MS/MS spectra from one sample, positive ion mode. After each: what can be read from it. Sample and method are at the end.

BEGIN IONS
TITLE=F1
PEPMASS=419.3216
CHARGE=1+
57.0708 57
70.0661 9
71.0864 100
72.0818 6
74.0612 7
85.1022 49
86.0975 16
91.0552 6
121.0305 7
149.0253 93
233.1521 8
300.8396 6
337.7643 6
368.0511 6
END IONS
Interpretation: Small ions: 71.0864 C5H11+, 57.0708 C4H9+. No formula scored well. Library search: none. RT = 3.9 min

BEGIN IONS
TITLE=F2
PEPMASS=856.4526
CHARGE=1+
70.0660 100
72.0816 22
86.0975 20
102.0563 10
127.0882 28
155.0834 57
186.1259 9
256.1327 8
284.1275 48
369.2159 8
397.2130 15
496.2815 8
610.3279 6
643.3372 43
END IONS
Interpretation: Small ions: 72.0816 C4H10N+, 70.0660 C4H8N+. Possible markers: 70.0660 (proline immonium). No formula scored well. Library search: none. RT = 3.9 min

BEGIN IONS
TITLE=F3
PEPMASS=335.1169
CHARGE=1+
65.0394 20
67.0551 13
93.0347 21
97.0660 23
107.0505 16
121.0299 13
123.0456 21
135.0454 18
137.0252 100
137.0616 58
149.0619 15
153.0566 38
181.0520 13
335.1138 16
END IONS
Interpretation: Small ions: 67.0551 C5H7+, 65.0394 C5H5+. Ranked ion formulas (unconfirmed): C15H19N4O3S+, score 0.10. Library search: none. RT = 3.9 min

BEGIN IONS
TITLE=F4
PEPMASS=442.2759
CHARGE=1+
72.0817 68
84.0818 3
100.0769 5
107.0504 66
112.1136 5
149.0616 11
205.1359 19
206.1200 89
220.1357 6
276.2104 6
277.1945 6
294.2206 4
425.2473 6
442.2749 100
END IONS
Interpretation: Small ions: 72.0817 C4H10N+. Ranked ion formulas (unconfirmed): C22H40N3O4S+, score 0.13. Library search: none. RT = 3.9 min

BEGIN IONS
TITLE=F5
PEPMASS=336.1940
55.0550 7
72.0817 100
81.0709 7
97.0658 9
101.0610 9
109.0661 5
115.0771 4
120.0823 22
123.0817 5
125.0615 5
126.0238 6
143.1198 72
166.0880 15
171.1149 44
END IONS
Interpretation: The ion is C17H26N3O4+. A better scan would help confirm this. Much of the strong signal is not assigned to this ion. RT = 4.0 min

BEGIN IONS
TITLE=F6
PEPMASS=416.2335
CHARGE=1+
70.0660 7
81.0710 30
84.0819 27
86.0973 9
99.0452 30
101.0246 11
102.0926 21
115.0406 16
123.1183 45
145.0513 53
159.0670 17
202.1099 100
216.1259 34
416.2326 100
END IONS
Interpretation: Small ions: 86.0973 C5H12N+, 70.0660 C4H8N+. No formula scored well. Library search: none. RT = 4.0 min

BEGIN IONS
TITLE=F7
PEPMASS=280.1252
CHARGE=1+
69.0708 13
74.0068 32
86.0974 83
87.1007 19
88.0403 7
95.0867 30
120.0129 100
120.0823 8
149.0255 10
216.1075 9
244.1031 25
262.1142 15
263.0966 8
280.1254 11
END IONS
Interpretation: Losses from the precursor: H2O to 262.1142, 2 H2O to 244.1031. Small ions: 69.0708 C5H9+. No formula scored well. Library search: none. RT = 4.0 min

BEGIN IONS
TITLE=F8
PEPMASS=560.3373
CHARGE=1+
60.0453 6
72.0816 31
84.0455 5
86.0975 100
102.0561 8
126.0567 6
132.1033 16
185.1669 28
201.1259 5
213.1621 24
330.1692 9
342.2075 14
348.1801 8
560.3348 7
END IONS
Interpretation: Small ions: 72.0816 C4H10N+, 60.0453 C2H6NO+. No formula scored well. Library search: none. RT = 4.0 min

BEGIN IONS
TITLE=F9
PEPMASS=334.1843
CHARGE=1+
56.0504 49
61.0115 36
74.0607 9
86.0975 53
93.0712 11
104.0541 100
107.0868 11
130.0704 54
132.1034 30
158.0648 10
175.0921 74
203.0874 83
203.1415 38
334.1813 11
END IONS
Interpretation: Small ions: 74.0607 C3H8NO+, 56.0504 C3H6N+. No formula scored well. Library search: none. RT = 4.0 min

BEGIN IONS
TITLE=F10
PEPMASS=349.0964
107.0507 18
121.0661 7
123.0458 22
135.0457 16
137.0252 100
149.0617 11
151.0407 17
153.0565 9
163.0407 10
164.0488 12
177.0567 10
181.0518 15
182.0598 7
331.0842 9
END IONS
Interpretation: No formula scored well. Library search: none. RT = 4.0 min

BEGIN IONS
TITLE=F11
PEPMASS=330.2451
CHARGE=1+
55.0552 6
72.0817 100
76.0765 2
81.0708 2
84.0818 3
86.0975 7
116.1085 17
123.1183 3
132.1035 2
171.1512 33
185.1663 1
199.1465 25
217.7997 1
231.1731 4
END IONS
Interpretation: Small ions: 72.0817 C4H10N+, 55.0552 C4H7+. No formula scored well. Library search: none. RT = 4.0 min

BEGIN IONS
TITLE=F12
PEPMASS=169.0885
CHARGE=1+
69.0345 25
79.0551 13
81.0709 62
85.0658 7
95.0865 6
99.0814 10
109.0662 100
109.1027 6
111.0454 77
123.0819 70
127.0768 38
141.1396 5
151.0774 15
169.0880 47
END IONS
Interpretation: Losses from the precursor: H2O to 151.0774, C2H2O to 127.0768, CH2O2 to 123.0819, C2H4O2 to 109.0662. Small ions: 79.0551 C6H7+. No formula scored well. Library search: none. RT = 4.0 min

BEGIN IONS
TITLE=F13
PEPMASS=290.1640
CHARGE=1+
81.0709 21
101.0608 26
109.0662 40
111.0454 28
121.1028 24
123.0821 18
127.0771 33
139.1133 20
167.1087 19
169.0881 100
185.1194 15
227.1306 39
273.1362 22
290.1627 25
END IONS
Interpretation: Losses from the precursor: NH3 to 273.1362. No formula scored well. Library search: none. RT = 4.0 min

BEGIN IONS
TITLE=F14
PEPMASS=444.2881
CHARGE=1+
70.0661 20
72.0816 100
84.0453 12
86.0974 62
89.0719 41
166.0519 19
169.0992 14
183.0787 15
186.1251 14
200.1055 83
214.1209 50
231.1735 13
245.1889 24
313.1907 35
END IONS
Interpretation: Small ions: 84.0453 C4H6NO+, 72.0816 C4H10N+, 70.0661 C4H8N+. Possible markers: 70.0661 (proline immonium). No formula scored well. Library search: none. RT = 4.1 min

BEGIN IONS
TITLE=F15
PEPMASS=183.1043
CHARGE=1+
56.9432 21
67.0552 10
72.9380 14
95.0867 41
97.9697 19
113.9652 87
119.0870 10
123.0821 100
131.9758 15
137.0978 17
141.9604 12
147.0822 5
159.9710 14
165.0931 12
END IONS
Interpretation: Losses from the precursor: H2O to 165.0931, CH2O2 to 137.0978, C2H4O2 to 123.0821, CH2O2 + H2O to 119.0870. Small ions: 67.0552 C5H7+. No formula scored well. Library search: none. RT = 4.1 min

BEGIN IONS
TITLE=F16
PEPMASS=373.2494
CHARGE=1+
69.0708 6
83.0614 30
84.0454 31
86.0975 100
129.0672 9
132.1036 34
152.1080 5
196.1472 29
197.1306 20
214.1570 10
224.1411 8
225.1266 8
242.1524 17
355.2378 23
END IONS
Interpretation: Best ion formula, uncertain: C22H33N2O3+. RT = 4.1 min

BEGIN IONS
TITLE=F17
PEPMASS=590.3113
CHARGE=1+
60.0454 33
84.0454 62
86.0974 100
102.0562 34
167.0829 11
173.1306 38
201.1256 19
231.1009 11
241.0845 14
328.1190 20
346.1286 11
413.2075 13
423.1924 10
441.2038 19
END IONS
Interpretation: No formula scored well. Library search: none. RT = 4.1 min

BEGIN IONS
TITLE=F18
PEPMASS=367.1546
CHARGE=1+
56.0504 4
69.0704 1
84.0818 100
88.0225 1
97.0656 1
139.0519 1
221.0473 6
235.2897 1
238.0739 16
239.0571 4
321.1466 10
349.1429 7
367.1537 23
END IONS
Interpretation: Best ion formula, uncertain: C17H24ClN4O3+. RT = 4.1 min

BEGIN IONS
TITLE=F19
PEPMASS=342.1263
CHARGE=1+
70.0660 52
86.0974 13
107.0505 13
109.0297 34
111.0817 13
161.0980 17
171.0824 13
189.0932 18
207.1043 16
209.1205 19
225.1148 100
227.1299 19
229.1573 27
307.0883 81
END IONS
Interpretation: Losses from the precursor: H2O + NH3 to 307.0883. Small ions: 70.0660 C4H8N+. Possible markers: 70.0660 (proline immonium). Ranked ion formulas (unconfirmed): C16H22FNO4P+, score 0.70. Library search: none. RT = 4.1 min

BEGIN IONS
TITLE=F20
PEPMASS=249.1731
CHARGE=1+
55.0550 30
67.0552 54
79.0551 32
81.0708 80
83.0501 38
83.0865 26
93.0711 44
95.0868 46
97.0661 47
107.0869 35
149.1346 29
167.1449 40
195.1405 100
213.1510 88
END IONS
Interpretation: Losses from the precursor: 2 H2O to 213.1510, 3 H2O to 195.1405. Small ions: 55.0550 C4H7+. No formula scored well. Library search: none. RT = 4.1 min

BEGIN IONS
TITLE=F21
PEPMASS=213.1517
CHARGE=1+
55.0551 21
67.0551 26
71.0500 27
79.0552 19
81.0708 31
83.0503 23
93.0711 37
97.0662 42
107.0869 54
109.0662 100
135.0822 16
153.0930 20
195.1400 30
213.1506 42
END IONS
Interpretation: Losses from the precursor: H2O to 195.1400. No formula scored well. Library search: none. RT = 4.2 min

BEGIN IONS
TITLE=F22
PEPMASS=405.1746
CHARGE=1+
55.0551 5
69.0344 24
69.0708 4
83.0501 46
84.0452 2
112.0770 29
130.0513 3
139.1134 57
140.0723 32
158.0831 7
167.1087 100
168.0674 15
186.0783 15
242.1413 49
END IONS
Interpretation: Small ions: 83.0501 C5H7O+, 69.0344 C4H5O+. No formula scored well. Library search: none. RT = 4.2 min

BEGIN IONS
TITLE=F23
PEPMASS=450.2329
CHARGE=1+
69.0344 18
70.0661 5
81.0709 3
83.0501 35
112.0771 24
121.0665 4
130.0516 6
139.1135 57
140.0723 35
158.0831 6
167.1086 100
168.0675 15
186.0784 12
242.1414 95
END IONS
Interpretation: Small ions: 83.0501 C5H7O+, 69.0344 C4H5O+. No formula scored well. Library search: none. RT = 4.2 min

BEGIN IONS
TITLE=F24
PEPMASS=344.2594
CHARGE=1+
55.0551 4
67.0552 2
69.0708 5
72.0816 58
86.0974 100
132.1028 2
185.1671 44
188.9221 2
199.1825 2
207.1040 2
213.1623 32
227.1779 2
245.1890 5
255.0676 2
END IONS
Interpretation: Small ions: 72.0816 C4H10N+, 69.0708 C5H9+. No formula scored well. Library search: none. RT = 4.2 min

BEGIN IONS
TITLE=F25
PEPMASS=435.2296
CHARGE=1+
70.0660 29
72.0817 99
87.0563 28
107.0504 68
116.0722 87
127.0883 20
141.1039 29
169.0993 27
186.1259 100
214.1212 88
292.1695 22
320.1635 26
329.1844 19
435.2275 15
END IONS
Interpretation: Small ions: 72.0817 C4H10N+, 70.0660 C4H8N+. Possible markers: 70.0660 (proline immonium). No formula scored well. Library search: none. RT = 4.2 min

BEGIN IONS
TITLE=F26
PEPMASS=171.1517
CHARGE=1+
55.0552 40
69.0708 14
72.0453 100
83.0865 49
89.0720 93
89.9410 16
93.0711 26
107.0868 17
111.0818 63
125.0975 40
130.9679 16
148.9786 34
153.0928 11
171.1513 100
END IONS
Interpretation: Small ions: 72.0453 C3H6NO+, 69.0708 C5H9+, 55.0552 C4H7+. No formula scored well. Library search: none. RT = 4.2 min

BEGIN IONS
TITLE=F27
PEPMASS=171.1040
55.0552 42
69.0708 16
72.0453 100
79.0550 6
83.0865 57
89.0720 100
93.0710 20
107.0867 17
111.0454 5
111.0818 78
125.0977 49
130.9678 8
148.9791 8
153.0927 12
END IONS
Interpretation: Losses from the precursor: H2O to 153.0927, CH2O2 to 125.0977, C2H4O2 to 111.0818, CH2O2 + H2O to 107.0867. Small ions: 83.0865 C6H11+, 79.0550 C6H7+, 69.0708 C5H9+, 55.0552 C4H7+. No formula scored well. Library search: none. RT = 4.2 min

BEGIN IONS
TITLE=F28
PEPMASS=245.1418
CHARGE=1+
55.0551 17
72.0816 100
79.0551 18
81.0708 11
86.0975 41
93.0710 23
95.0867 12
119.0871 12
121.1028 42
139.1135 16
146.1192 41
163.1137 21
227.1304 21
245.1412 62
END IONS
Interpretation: Losses from the precursor: H2O to 227.1304. Small ions: 81.0708 C6H9+, 79.0551 C6H7+, 72.0816 C4H10N+, 55.0551 C4H7+. No formula scored well. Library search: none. RT = 4.2 min

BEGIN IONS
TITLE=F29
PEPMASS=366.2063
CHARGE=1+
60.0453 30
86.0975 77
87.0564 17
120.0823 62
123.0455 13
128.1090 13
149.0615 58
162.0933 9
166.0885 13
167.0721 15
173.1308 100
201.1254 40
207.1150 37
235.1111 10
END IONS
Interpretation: Small ions: 60.0453 C2H6NO+. No formula scored well. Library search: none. RT = 4.2 min

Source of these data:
Source: Mus musculus
MS platform: Q Exactive
Study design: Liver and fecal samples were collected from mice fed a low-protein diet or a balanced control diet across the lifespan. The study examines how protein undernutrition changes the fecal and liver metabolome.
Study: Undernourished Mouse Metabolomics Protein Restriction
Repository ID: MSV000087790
